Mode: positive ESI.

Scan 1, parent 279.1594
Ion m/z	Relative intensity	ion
149.0233	999	C8H5O3+
150.0269	112
267.0007	44
Interpretation: Tentatively Dibutyl phthalate, CCCCOC(=O)c1ccccc1C(=O)OCCCC or a related isomer (C16H22O4, [M+H]+). Class: Benzene and substituted derivatives. A better scan would help confirm this. Confidence 0.58. Observed at 0.2 min.
Ranked candidates for C16H22O4 [M+H]+: Dibutyl phthalate, CCCCOC(=O)c1ccccc1C(=O)OCCCC 0.58; Diisobutyl phthalate, CC(C)COC(=O)c1ccccc1C(=O)OCC(C)C 0.10; other 0.32

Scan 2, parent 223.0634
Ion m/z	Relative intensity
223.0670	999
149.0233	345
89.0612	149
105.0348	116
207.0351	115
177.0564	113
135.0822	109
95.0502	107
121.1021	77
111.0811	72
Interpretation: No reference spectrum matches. Formula: undetermined. Low-mass fragments fit 111.0811 C7H11O+. Observed at 0.2 min.

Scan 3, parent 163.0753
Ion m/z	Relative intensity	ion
105.0338	999	C7H5O+
163.0752	266	precursor
106.0383	71
135.0805	70	C9H11O+
107.0861	61	C8H11+
147.0821	53
81.0712	51
123.0821	51
119.0869	49
95.0870	49
Interpretation: Ion C10H11O2+, likely [M+H]+ of C10H10O2; structure open. A better scan would help confirm this. Confidence 0.93. Observed at 0.4 min.
Ranked candidates for C10H10O2 [M+H]+: Benzoylacetone, CC(=O)CC(=O)c1ccccc1 0.30; Allyl benzoate, C=CCOC(=O)c1ccccc1 0.22; cyclopropyl benzoate, O=C(OC1CC1)c1ccccc1 0.13; other 0.35

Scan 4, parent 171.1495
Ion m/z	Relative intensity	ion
171.1492	999	precursor
89.0715	712	C3H9N2O+
83.0861	244	C6H11+
113.0250	90
97.1026	87
97.0663	70
95.0870	62
111.0456	60
111.0819	58
83.0507	55
Interpretation: Ion C9H19N2O+, likely [M+H]+ of C9H18N2O; structure open. Confidence 0.88. Observed at 0.3 min.
Ranked candidates for C9H18N2O [M+H]+: 3-Cyclohexyl-1,1-dimethylurea, CN(C)C(=O)NC1CCCCC1 0.24; 1-Cyclohexyl-3-ethylurea, CCNC(=O)NC1CCCCC1 0.05; other 0.71

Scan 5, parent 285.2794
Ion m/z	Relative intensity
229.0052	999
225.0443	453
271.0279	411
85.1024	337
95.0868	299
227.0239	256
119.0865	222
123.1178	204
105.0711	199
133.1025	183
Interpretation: Tentative composition C18H37O2+. Some main peaks are unassigned, so the spectrum may be mixed. Observed at 0.3 min.

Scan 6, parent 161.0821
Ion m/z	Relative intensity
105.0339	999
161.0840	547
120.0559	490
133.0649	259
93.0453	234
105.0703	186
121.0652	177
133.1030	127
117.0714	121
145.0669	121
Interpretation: Tentative composition C8H9N4+. A better scan would help confirm this. Observed at 0.2 min.

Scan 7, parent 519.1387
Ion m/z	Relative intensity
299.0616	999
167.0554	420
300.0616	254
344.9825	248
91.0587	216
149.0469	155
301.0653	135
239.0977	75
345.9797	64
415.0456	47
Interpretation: Reads as siloxane background ion. Confidence 0.95. Observed at 0.3 min.

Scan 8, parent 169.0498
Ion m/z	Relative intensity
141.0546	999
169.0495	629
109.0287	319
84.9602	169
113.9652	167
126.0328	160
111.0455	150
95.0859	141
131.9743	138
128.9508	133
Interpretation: Ion C8H9O4+, likely [M+H]+ of C8H8O4; structure open. Observed at 0.1 min.

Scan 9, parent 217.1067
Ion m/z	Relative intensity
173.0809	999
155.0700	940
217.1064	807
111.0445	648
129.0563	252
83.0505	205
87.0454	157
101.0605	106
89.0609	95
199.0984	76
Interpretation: Tentative composition C9H14N4NaO+. This spectrum alone may not be enough to confirm it. Observed at 0.1 min.

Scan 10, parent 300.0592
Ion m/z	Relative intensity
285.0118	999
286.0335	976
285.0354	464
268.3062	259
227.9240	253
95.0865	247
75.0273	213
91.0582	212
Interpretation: Reads as siloxane background ion. A better scan would help confirm this. Confidence 0.93. Observed at 0.2 min.

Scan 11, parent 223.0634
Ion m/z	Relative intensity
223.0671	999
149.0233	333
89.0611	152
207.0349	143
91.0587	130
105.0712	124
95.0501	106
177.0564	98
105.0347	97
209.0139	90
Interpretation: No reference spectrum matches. Formula: undetermined. Observed at 0.2 min.

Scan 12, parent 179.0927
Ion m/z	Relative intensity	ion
137.0822	999	C6H9N4+
105.0338	274
95.0608	256	C5H7N2+
179.0946	123	precursor
147.0441	100
95.0501	89	C6H7O+
138.0857	83
135.0822	65
163.0774	55
119.0870	54
Interpretation: Tentative composition C8H11N4O+. A better scan would help confirm this. Confidence 0.78. Observed at 0.2 min.

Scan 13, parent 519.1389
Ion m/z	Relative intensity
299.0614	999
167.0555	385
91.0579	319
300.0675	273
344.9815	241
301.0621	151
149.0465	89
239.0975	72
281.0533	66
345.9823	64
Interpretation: Reads as siloxane background ion. Confidence 0.95. Observed at 0.2 min.

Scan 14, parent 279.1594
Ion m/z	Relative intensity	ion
149.0233	999	C8H5O3+
150.0275	105
267.0044	69
167.0355	52
Interpretation: Tentatively Dibutyl phthalate, CCCCOC(=O)c1ccccc1C(=O)OCCCC or a related isomer (C16H22O4, [M+H]+). A better scan would help confirm this. Confidence 0.58. Observed at 0.1 min.
Ranked candidates for C16H22O4 [M+H]+: Dibutyl phthalate, CCCCOC(=O)c1ccccc1C(=O)OCCCC 0.58; Diisobutyl phthalate, CC(C)COC(=O)c1ccccc1C(=O)OCC(C)C 0.10; other 0.32

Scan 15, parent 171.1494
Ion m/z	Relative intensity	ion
171.1492	999	precursor
89.0714	772	C3H9N2O+
83.0861	232	C6H11+
113.0249	96
107.0860	88	C8H11+
95.0861	87	C7H11+
111.0445	77
97.1026	69
125.0978	69
81.0712	56
Interpretation: Ion C9H19N2O+, likely [M+H]+ of C9H18N2O; structure open. Confidence 0.88. Observed at 0.2 min.
Ranked candidates for C9H18N2O [M+H]+: 3-Cyclohexyl-1,1-dimethylurea, CN(C)C(=O)NC1CCCCC1 0.24; 1-Cyclohexyl-3-ethylurea, CCNC(=O)NC1CCCCC1 0.05; other 0.71

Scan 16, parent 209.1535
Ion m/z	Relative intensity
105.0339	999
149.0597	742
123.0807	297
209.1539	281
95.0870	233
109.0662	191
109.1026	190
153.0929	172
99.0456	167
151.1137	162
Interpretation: Ion formula C13H21O2+; adduct and structure open. A better scan would help confirm this. Observed at 0.1 min.

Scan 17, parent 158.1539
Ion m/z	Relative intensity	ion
158.1539	999	precursor
102.0917	363	C5H12NO+
97.0661	63
89.0610	55
97.1025	50
95.0871	49
83.0867	44
81.0712	40
103.0766	38
99.0450	29
Interpretation: Ion C9H20NO+, likely [M+H]+ of C9H19NO; structure open. Confidence 0.85. Observed at 0.1 min.

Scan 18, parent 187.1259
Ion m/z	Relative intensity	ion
88.0221	999	C3H6NS+
187.1260	573	precursor
83.0860	286	C6H11+
167.0576	172
109.1024	129
101.0608	81
81.0709	76	C6H9+
127.0400	68
111.0452	66
99.0817	65
Interpretation: Ion C9H19N2S+, likely [M+H]+ of C9H18N2S; structure open. A better scan would help confirm this. Confidence 0.83. Observed at 0.1 min.
Ranked candidates for C9H18N2S [M+H]+: 3-cyclohexyl-1,1-dimethylthiourea, CN(C)C(=S)NC1CCCCC1 0.21; N,4-diethyl-4-methyl-1,3-thiazinan-2-imine, CCN=C1NC(C)(CC)CCS1 0.04; other 0.75

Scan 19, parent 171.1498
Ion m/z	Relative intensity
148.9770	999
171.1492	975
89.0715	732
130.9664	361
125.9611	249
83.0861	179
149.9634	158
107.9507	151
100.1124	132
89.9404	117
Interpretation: Ion formula C9H19N2O+; adduct and structure open. A better scan would help confirm this. Some main peaks are unassigned, so the spectrum may be mixed. Observed at 0.1 min.

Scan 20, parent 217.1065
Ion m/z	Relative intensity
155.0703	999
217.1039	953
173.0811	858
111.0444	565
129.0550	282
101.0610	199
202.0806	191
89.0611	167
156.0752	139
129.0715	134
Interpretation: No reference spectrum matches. Tentative formulas, best first: C10H17O5+ (43% of fragment height). If right, neutral C10H16O5, [M+H]+. Assuming C10H17O5+: assigned ions: 173.0811 C8H13O4+, 155.0703 C8H11O3+, 129.0550 C6H9O3+, 111.0444 C6H7O2+. Observed at 0.4 min.

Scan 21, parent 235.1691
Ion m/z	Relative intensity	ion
235.1691	999	precursor
179.1068	227	C11H15O2+
119.0863	73	C9H11+
105.0710	66	C8H9+
95.0870	65
107.0867	62
91.0554	53
217.1978	45
121.1021	41	C9H13+
117.0708	40	C9H9+
Interpretation: Tentatively 3,5-Ditert-butyl-4-hydroxybenzaldehyde, CC(C)(C)c1cc(C=O)cc(C(C)(C)C)c1O (C15H22O2, [M+H]+). A better scan would help confirm this. Confidence 0.67. Observed at 0.3 min.
Ranked candidates for C15H22O2 [M+H]+: 3,5-Ditert-butyl-4-hydroxybenzaldehyde, CC(C)(C)c1cc(C=O)cc(C(C)(C)C)c1O 0.67; heptyl 2-methylbenzoate, CCCCCCCOC(=O)c1ccccc1C 0.07; other 0.26

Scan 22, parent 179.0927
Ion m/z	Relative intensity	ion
137.0822	999	C6H9N4+
95.0608	238	C5H7N2+
179.0927	138	precursor
105.0338	85
138.0862	81
Interpretation: Ion C8H11N4O+, likely [M+H]+ of C8H10N4O; structure open. A better scan would help confirm this. Confidence 0.85. Observed at 0.1 min.

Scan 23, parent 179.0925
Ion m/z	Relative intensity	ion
137.0822	999	C6H9N4+
105.0339	440
95.0608	248	C5H7N2+
147.0442	154
95.0498	151	C6H7O+
135.0804	139
163.0753	111
179.0943	111	precursor
93.0704	109
138.0873	101
Interpretation: Tentative composition C8H11N4O+. A better scan would help confirm this. Confidence 0.78. Observed at 0.3 min.

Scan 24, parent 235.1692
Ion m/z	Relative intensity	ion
235.1692	999	precursor
179.1066	252	C11H15O2+
119.0866	54	C9H11+
107.0871	47
105.0710	43
117.0710	42	C9H9+
91.0556	38
109.1025	36
101.0606	31	C5H9O2+
87.0453	28
Interpretation: Ion C15H23O2+, likely [M+H]+ of C15H22O2; structure open. A better scan would help confirm this. Confidence 0.76. Observed at 0.4 min.
Ranked candidates for C15H22O2 [M+H]+: Polygodial, CC1(C)CCCC2(C)C(C=O)C(C=O)=CCC12 0.18; Petasol, C=C(C)C1CC2(C)C(=CC1=O)CCC(O)C2C 0.06; (3,7-dimethyl-4-prop-1-en-2-yloct-6-en-1-yn-3-yl) acetate, C#CC(C)(OC(C)=O)C(CC=C(C)C)C(=C)C 0.03; other 0.73

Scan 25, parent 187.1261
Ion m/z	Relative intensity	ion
88.0221	999	C3H6NS+
187.1263	580	precursor
83.0861	251	C6H11+ from *C1CCCCC1
167.0576	117
95.0870	109
111.0451	102
127.0766	54
81.0711	52
101.0609	52
113.0245	43
Interpretation: Likely 3-cyclohexyl-1,1-dimethylthiourea, CN(C)C(=S)NC1CCCCC1 (C9H18N2S, [M+H]+). A better scan would help confirm this. Confidence 0.71. Observed at 0.2 min.
Ranked candidates for C9H18N2S [M+H]+: 3-cyclohexyl-1,1-dimethylthiourea, CN(C)C(=S)NC1CCCCC1 0.71; other 0.29

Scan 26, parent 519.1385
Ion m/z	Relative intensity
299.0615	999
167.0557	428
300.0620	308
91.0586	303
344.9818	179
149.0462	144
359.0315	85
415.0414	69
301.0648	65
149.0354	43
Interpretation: Reads as siloxane background ion. Confidence 0.95. Observed at 0.1 min.

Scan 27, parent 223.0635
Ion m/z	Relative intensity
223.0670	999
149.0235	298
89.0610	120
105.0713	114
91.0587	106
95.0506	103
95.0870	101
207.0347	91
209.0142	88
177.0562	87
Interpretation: Reads as inorganic or metal-containing ion. A better scan would help confirm this. Confidence 0.78. Observed at 0.3 min.

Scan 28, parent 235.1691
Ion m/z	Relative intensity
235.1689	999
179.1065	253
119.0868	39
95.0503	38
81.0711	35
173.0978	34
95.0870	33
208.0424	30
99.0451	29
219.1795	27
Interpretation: Ion formula C15H23O2+; adduct and structure open. Observed at 0.1 min.

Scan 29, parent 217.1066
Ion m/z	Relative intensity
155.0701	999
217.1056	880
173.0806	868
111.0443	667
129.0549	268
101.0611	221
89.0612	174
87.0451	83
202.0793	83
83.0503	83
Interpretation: Tentative composition C9H14N4NaO+. This spectrum alone may not be enough to confirm it. Observed at 0.2 min.

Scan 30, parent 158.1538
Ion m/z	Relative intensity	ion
158.1539	999	precursor
102.0917	351	C5H12NO+
83.0860	106	C6H11+
81.0704	83	C6H9+
89.0603	83
103.0756	64
97.0663	58
97.1027	54
95.0867	43
93.0713	40
Interpretation: Ion C9H20NO+, likely [M+H]+ of C9H19NO; structure open. Confidence 0.85. Observed at 0.2 min.

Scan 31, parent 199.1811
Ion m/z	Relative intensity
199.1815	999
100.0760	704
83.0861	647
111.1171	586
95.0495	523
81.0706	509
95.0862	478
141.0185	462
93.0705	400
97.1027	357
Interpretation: Tentative composition C11H23N2O+. Another ion of the same compound would help confirm this. Observed at 0.3 min.

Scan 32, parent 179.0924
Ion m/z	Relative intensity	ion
137.0822	999	C6H9N4+
105.0338	428
95.0608	251	C5H7N2+
135.0805	157
95.0499	152	C6H7O+
147.0440	130
179.0940	101	precursor
81.0712	100
163.0772	99
95.0868	91
Interpretation: Tentative composition C8H11N4O+. A better scan would help confirm this. Confidence 0.78. Observed at 0.4 min.

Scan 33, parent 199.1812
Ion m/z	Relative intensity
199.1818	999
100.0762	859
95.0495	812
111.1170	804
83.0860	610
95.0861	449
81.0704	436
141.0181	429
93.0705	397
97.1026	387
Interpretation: Tentative composition C11H23N2O+. Another ion of the same compound would help confirm this. Observed at 0.1 min.

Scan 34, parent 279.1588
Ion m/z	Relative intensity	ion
149.0233	999	C8H5O3+
150.0269	111
267.0030	55
167.0353	54
Interpretation: Tentatively Dibutyl phthalate, CCCCOC(=O)c1ccccc1C(=O)OCCCC or a related isomer (C16H22O4, [M+H]+). Class: Benzene and substituted derivatives. A better scan would help confirm this. Confidence 0.58. Observed at 0.3 min.
Ranked candidates for C16H22O4 [M+H]+: Dibutyl phthalate, CCCCOC(=O)c1ccccc1C(=O)OCCCC 0.58; Diisobutyl phthalate, CC(C)COC(=O)c1ccccc1C(=O)OCC(C)C 0.10; other 0.32

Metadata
Listed for the study as a whole: Homo sapiens, environmental samples
Acquired on: Orbitrap (Q-Exactive)
Study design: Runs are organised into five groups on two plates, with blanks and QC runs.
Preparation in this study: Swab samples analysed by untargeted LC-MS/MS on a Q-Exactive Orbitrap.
Material: swab
Repository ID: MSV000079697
